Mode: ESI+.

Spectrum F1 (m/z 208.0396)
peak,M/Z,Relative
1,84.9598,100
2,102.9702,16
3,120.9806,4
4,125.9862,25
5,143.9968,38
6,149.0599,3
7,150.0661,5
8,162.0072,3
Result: Likely calcium adduct ion: CaC7H10N3O2+. Retention time: 205 s.

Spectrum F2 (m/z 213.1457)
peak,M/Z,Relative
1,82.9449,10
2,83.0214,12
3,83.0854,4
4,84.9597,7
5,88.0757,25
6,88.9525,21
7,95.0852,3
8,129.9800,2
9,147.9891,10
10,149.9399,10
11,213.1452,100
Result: Best ion formula, uncertain: C10H22NaO3+. A better scan would help confirm this. Retention time: 208 s.

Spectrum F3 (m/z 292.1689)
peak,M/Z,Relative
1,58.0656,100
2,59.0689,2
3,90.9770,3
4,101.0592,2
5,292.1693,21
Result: Ion C20H22NO+, likely [M+H]+ of C20H21NO; structure open. A better scan would help confirm this. Retention time: 206 s.
Annotated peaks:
58.0656: C3H8N+
292.1693: C20H22NO+ (precursor)
Structure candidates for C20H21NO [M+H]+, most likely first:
Cotriptyline, CN(C)CC(=O)C=C1c2ccccc2CCc2ccccc21 (0.23)
none of these (0.77)

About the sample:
Source: Mus musculus
Acquired on: Q Exactive
Sample metadata: material: feces; strain: C57BL/6N; run type: standard; method: C18 UHPLC, Q Exactive, positive mode
Title: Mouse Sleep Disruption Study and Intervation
